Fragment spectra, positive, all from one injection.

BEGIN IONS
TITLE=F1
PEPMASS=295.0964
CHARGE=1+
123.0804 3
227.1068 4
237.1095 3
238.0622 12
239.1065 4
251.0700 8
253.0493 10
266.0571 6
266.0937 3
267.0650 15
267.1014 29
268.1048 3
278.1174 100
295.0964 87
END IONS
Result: Best ion formula, uncertain: C18H15O4+. RT = 5.0 min

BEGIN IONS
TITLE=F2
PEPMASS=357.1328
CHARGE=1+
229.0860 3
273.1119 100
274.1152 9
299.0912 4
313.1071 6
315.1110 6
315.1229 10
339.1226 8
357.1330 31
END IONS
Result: Ion C20H21O6+, likely [M+H]+ of C20H20O6; structure open. RT = 5.0 min.
Fragment ions: 273.1119: C16H17O4+ loss of C4H4O2 | 313.1071: C18H17O5+ loss of C2H4O | 315.1229: C18H19O5+ loss of C2H2O | 339.1226: C20H19O5+ loss of H2O | 357.1330: C20H21O6+ precursor

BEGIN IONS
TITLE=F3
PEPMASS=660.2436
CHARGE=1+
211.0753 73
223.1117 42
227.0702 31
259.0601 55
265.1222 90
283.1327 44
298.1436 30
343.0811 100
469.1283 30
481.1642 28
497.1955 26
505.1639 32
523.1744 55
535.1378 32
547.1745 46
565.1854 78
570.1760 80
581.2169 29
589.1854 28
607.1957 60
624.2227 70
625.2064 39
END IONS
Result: Best ion formula, uncertain: C36H38NO11+. RT = 5.1 min.
Fragment ions: 211.0753: C14H11O2+ | 223.1117: C16H15O+ | 227.0702: C14H11O3+ | 259.0601: C14H11O5+ | 265.1222: C18H17O2+ | 283.1327: C18H19O3+ | 298.1436: C18H20NO3+ | 343.0811: C18H15O7+ | 469.1283: C28H21O7+ | 481.1642: C30H25O6+ | 497.1955: C31H29O6+ | 523.1744: C32H27O7+ | 547.1745: C34H27O7+ | 565.1854: C34H29O8+ loss of C2H9NO3 | 570.1760: C32H28NO9+ loss of C4H10O2 | 581.2169: C35H33O8+ loss of CH5NO3 | 589.1854: C36H29O8+ loss of H9NO3 | 607.1957: C36H31O9+ loss of 2 H2O + NH3 | 624.2227: C36H34NO9+ loss of 2 H2O | 625.2064: C36H33O10+ loss of H2O + NH3

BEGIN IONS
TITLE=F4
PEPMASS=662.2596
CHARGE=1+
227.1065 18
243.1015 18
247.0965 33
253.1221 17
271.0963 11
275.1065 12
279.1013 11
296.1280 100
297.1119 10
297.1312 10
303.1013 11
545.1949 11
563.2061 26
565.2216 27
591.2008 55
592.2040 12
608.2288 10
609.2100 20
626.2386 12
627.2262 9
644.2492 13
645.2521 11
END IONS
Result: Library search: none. Formula candidates: C36H40NO11+ (89% of fragment height). Assuming C36H40NO11+: main product ions: 644.2492 C36H38NO10+, 626.2386 C36H36NO9+, 609.2100 C36H33O9+, 608.2288 C36H34NO8+, 591.2008 C36H31O8+, 565.2216 C35H33O7+, 563.2061 C35H31O7+, 545.1949 C35H29O6+, 303.1013 C20H15O3+, 297.1119 C18H17O4+, 296.1280 C18H18NO3+, 279.1013 C18H15O3+, 275.1065 C19H15O2+, 271.0963 C16H15O4+, 253.1221 C17H17O2+, 247.0965 C14H15O4+, 243.1015 C15H15O3+, 227.1065 C15H15O2+. Mass differences fit H2O to 644.2492, 2 H2O to 626.2386. RT = 5.1 min

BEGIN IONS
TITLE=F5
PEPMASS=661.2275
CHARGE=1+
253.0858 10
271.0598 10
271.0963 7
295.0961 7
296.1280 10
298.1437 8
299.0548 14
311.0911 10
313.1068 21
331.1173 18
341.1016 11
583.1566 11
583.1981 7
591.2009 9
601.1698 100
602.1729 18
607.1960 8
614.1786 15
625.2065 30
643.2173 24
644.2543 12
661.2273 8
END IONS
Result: Best ion formula, uncertain: C36H37O12+. RT = 5.2 min.
Possible structures for C36H36O12 [M+H]+ (probability): Tricholomenyn C, C=C(C#CC1=CC(OC(C)=O)C(O)C(OC(=O)C(C)=CCCC(=C)C#CC2=CC(OC(C)=O)C3OC3C2=O)C1=O)CCC=C(C)C(=O)O (0.09) | Tricholomenyn E, C=C(C#CC1=CC(OC(C)=O)C(O)C(OC(=O)C(C)=CCCC(=C)C#Cc2cc(OC(C)=O)cc(O)c2O)C1=O)CCC=C(C)C(=O)O (0.03) | not listed (0.88)
Fragment ions: 253.0858: C16H13O3+ | 271.0598: C15H11O5+ | 271.0963: C16H15O4+ | 295.0961: C18H15O4+ | 299.0548: C16H11O6+ | 311.0911: C18H15O5+ | 313.1068: C18H17O5+ | 331.1173: C18H19O6+ | 341.1016: C19H17O6+ | 583.1981: C34H31O9+ loss of C2H6O3 | 601.1698: C33H29O11+ loss of C3H8O | 607.1960: C36H31O9+ loss of 3 H2O | 614.1786: C34H30O11+• | 625.2065: C36H33O10+ loss of 2 H2O | 643.2173: C36H35O11+ loss of H2O | 661.2273: C36H37O12+ precursor

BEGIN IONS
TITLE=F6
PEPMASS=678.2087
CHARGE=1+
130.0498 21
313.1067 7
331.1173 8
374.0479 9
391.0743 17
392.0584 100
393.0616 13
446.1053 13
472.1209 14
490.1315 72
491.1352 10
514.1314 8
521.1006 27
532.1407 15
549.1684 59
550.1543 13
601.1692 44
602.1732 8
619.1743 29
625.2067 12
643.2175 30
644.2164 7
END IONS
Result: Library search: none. No confident formula. Mass differences fit C5H7NO3 to 549.1684. By mass alone: 130.0498 C5H8NO3+. RT = 5.2 min

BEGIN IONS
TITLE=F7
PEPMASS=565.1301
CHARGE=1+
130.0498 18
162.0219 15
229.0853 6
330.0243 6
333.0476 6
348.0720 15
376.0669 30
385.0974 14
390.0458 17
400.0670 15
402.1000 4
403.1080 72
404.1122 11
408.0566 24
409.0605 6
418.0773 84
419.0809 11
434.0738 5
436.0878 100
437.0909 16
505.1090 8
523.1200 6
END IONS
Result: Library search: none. Formula candidates: C24H25N2O14+ (100% of fragment height); C16H31N4O14P2+ (100% of fragment height). Mass differences fit C5H7NO3 to 436.0878. By mass alone: 130.0498 C5H8NO3+. RT = 5.2 min

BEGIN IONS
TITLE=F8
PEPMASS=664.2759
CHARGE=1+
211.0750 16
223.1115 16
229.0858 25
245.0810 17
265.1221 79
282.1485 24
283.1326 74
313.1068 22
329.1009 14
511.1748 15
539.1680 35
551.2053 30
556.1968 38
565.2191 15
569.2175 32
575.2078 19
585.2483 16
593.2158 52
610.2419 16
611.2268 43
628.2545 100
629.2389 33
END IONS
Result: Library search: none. No confident formula. Mass differences fit H2O + NH3 to 629.2389, 2 H2O to 628.2545. RT = 5.2 min

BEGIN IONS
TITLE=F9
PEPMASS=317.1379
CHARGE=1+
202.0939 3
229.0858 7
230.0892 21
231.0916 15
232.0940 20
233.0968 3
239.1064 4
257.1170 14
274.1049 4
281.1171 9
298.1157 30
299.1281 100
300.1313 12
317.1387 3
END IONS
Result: Ion C18H21O5+, likely [M+H]+ of C18H20O5; structure open. RT = 5.3 min.
Fragment ions: 229.0858: C14H13O3+ loss of C4H8O2 | 257.1170: C16H17O3+ loss of C2H4O2 | 281.1171: C18H17O3+ loss of 2 H2O | 299.1281: C18H19O4+ loss of H2O | 317.1387: C18H21O5+ precursor

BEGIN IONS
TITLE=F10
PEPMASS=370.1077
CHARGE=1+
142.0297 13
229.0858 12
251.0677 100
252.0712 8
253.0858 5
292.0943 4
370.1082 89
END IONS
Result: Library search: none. Formula candidates: C18H21NNaO4S+ (81% of fragment height). RT = 5.3 min

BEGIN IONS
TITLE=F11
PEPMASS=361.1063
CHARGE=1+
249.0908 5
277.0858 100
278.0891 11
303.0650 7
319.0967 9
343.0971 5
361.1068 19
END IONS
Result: Best ion formula, uncertain: C22H17O5+. RT = 5.3 min.
Possible structures for C22H16O5 [M+H]+ (probability): (5-acetyl-4-acetyloxyfluoranthen-8-yl) acetate, CC(=O)Oc1ccc2c(c1)-c1cc(C(C)=O)c(OC(C)=O)c3cccc-2c13 (0.10) | not listed (0.90)
Fragment ions: 249.0908: C17H13O2+ | 277.0858: C18H13O3+ loss of C4H4O2 | 303.0650: C19H11O4+ loss of C3H6O | 319.0967: C20H15O4+ loss of C2H2O | 343.0971: C22H15O4+ loss of H2O | 361.1068: C22H17O5+ precursor

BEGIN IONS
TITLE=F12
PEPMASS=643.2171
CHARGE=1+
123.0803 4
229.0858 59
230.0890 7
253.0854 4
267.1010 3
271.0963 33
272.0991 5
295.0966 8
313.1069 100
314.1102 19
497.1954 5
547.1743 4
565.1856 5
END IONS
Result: Best ion formula, uncertain: C36H35O11+. This ion alone may not settle the call. RT = 5.3 min.
Fragment ions: 229.0858: C14H13O3+ | 253.0854: C16H13O3+ | 271.0963: C16H15O4+ | 295.0966: C18H15O4+ | 313.1069: C18H17O5+ | 497.1954: C31H29O6+ | 547.1743: C34H27O7+ loss of C2H8O4 | 565.1856: C34H29O8+ loss of C2H6O3

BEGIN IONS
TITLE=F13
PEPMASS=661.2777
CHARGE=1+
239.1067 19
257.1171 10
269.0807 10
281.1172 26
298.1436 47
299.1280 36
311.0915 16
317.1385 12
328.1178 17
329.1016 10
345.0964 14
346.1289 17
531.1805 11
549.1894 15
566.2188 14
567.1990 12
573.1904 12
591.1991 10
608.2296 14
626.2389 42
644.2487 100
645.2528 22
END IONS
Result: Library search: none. Formula candidates: C36H41N2O10+ (91% of fragment height). Mass differences fit H2O + NH3 to 626.2389. RT = 5.6 min

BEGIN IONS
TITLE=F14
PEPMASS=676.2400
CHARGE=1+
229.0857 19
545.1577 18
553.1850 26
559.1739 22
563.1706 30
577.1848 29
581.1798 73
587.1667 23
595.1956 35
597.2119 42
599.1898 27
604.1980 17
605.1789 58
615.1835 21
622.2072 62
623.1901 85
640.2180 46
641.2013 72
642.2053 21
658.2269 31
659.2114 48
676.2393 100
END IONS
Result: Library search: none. Formula candidates: C36H38NO12+ (92% of fragment height). Assuming C36H38NO12+: assigned ions: 659.2114 C36H35O12+, 658.2269 C36H36NO11+, 641.2013 C36H33O11+, 640.2180 C36H34NO10+, 623.1901 C36H31O10+, 622.2072 C36H32NO9+, 615.1835 C34H31O11+, 605.1789 C36H29O9+, 604.1980 C36H30NO8+, 599.1898 C34H31O10+, 597.2119 C35H33O9+, 595.1956 C35H31O9+, 581.1798 C34H29O9+, 577.1848 C35H29O8+, 563.1706 C34H27O8+, 559.1739 C35H27O7+, 553.1850 C33H29O8+, 545.1577 C34H25O7+, 229.0857 C14H13O3+. Mass differences fit H2O + NH3 to 641.2013, 2 H2O to 640.2180, 3 H2O to 622.2072. RT = 5.6 min

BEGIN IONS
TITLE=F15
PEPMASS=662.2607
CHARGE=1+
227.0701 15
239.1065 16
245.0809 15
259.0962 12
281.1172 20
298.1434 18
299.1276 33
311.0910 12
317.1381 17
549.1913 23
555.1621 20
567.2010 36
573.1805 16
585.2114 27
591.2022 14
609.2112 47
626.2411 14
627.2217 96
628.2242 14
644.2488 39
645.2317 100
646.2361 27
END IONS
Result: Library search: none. No confident formula. Mass differences fit H2O to 644.2488, 2 H2O to 626.2411. RT = 5.6 min

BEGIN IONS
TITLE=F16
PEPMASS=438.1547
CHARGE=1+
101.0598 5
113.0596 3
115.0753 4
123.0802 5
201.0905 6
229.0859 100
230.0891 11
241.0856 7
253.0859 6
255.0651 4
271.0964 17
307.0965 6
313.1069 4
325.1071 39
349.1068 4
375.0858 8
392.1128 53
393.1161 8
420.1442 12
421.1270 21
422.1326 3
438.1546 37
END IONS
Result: Best ion formula, uncertain: C24H24NO7+. RT = 5.6 min.
Fragment ions: 101.0598: C5H9O2+ | 123.0802: C8H11O+ | 201.0905: C13H13O2+ | 229.0859: C14H13O3+ | 241.0856: C15H13O3+ | 253.0859: C16H13O3+ | 255.0651: C15H11O4+ | 271.0964: C16H15O4+ | 307.0965: C19H15O4+ | 325.1071: C19H17O5+ | 375.0858: C22H15O6+ loss of C2H9NO | 392.1128: C22H18NO6+ loss of C2H6O | 420.1442: C24H22NO6+ loss of H2O | 421.1270: C24H21O7+ loss of NH3 | 438.1546: C24H24NO7+ precursor

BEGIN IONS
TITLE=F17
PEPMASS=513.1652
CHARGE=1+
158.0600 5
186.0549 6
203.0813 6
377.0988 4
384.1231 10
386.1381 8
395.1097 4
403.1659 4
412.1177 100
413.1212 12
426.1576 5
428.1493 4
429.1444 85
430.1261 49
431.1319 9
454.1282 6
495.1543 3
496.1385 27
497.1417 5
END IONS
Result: Best ion formula, uncertain: C29H25N2O7+. RT = 5.7 min.
Fragment ions: 158.0600: C10H8NO+ | 186.0549: C11H8NO2+ | 203.0813: C11H11N2O2+ | 384.1231: C24H18NO4+ | 386.1381: C24H20NO4+ | 412.1177: C25H18NO5+ | 428.1493: C26H22NO5+ loss of C3H3NO2 | 429.1444: C25H21N2O5+ loss of C4H4O2 | 454.1282: C27H20NO6+ loss of C2H5NO | 496.1385: C29H22NO7+ loss of NH3

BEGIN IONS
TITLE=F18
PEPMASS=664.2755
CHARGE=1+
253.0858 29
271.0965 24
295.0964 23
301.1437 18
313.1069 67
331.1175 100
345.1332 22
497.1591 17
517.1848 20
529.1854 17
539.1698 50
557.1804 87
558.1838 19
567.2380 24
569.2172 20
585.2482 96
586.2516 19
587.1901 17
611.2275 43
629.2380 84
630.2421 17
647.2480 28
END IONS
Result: Best ion formula, uncertain: C36H42NO11+. This ion alone may not settle the call. RT = 5.7 min.
Fragment ions: 253.0858: C16H13O3+ | 271.0965: C16H15O4+ | 295.0964: C18H15O4+ | 301.1437: C18H21O4+ | 313.1069: C18H17O5+ | 331.1175: C18H19O6+ | 345.1332: C19H21O6+ | 517.1848: C30H29O8+ | 529.1854: C31H29O8+ | 567.2380: C35H35O7+ loss of CH7NO4 | 569.2172: C34H33O8+ loss of C2H9NO3 | 585.2482: C35H37O8+ loss of CH5NO3 | 587.1901: C33H31O10+ loss of C3H11NO | 611.2275: C36H35O9+ loss of 2 H2O + NH3 | 629.2380: C36H37O10+ loss of H2O + NH3 | 647.2480: C36H39O11+ loss of NH3

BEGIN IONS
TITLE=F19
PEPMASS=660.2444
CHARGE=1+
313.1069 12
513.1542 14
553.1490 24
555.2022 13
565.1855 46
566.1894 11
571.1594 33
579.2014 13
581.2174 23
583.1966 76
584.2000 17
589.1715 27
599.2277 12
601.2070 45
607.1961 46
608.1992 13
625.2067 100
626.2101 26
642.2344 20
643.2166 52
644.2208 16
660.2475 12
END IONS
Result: Best ion formula, uncertain: C36H38NO11+. RT = 5.7 min.
Fragment ions: 313.1069: C18H17O5+ | 513.1542: C30H25O8+ | 555.2022: C33H31O8+ | 565.1855: C34H29O8+ loss of C2H9NO3 | 571.1594: C32H27O10+ loss of C4H11NO | 579.2014: C35H31O8+ loss of CH7NO3 | 581.2174: C35H33O8+ loss of CH5NO3 | 583.1966: C34H31O9+ loss of C2H7NO2 | 589.1715: C32H29O11+ loss of C4H9N | 599.2277: C35H35O9+ loss of CH3NO2 | 601.2070: C34H33O10+ loss of C2H5NO | 607.1961: C36H31O9+ loss of 2 H2O + NH3 | 625.2067: C36H33O10+ loss of H2O + NH3 | 642.2344: C36H36NO10+ loss of H2O | 643.2166: C36H35O11+ loss of NH3 | 660.2475: C36H38NO11+ precursor

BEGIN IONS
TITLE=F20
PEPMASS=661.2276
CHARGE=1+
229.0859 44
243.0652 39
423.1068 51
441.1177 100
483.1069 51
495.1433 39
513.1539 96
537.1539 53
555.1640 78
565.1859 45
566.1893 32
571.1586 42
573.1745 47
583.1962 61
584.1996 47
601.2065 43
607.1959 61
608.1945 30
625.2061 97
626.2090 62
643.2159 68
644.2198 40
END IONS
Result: Best ion formula, uncertain: C36H37O12+. RT = 5.8 min.
Fragment ions: 229.0859: C14H13O3+ | 243.0652: C14H11O4+ | 423.1068: C23H19O8+ | 441.1177: C23H21O9+ | 483.1069: C28H19O8+ | 495.1433: C30H23O7+ | 513.1539: C30H25O8+ | 555.1640: C32H27O9+ | 565.1859: C34H29O8+ loss of C2H8O4 | 571.1586: C32H27O10+ loss of C4H10O2 | 573.1745: C32H29O10+ loss of C4H8O2 | 583.1962: C34H31O9+ loss of C2H6O3 | 601.2065: C34H33O10+ loss of C2H4O2 | 607.1959: C36H31O9+ loss of 3 H2O | 625.2061: C36H33O10+ loss of 2 H2O | 643.2159: C36H35O11+ loss of H2O

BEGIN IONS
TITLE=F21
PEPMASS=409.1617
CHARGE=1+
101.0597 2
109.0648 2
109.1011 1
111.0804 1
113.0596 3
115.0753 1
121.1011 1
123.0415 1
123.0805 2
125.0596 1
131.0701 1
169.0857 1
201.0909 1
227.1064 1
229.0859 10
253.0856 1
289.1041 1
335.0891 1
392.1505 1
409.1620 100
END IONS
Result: Best ion formula, uncertain: C22H26NaO6+. RT = 5.8 min.
Fragment ions: 101.0597: C5H9O2+ | 109.0648: C7H9O+ | 109.1011: C8H13+ | 111.0804: C7H11O+ | 113.0596: C6H9O2+ | 115.0753: C6H11O2+ | 121.1011: C9H13+ | 123.0415: C5H8NaO2+ | 123.0805: C8H11O+ | 125.0596: C7H9O2+ | 131.0701: C6H11O3+ | 169.0857: C9H13O3+ | 201.0909: C13H13O2+ | 227.1064: C15H15O2+ | 229.0859: C14H13O3+ | 253.0856: C16H13O3+ | 289.1041: C14H18NaO5+ | 335.0891: C18H16NaO5+ loss of C4H10O | 409.1620: C22H26NaO6+ precursor

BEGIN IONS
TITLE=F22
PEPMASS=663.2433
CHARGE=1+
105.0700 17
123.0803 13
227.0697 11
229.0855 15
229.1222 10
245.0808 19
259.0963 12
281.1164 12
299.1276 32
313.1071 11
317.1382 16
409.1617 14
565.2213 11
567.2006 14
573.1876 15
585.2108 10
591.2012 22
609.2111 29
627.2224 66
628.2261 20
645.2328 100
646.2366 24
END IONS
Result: Best ion formula, uncertain: C36H39O12+. RT = 5.9 min.
Fragment ions: 105.0700: C8H9+ | 123.0803: C8H11O+ | 227.0697: C14H11O3+ | 229.0855: C14H13O3+ | 229.1222: C15H17O2+ | 245.0808: C14H13O4+ | 259.0963: C15H15O4+ | 281.1164: C18H17O3+ | 299.1276: C18H19O4+ | 313.1071: C18H17O5+ | 317.1382: C18H21O5+ | 565.2213: C35H33O7+ loss of CH6O5 | 567.2006: C34H31O8+ loss of C2H8O4 | 585.2108: C34H33O9+ loss of C2H6O3 | 591.2012: C36H31O8+ loss of H8O4 | 609.2111: C36H33O9+ loss of 3 H2O | 627.2224: C36H35O10+ loss of 2 H2O | 645.2328: C36H37O11+ loss of H2O

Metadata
Species: Streptomyces sp.
MS platform: Q Exactive
Study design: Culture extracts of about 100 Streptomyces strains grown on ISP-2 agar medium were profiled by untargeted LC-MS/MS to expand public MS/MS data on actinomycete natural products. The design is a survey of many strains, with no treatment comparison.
Run details: extract: methanol; method: C18 reversed phase, positive mode DDA, Q Exactive; time: 14 days; material: culture extract; medium: ISP-2 agar
Study: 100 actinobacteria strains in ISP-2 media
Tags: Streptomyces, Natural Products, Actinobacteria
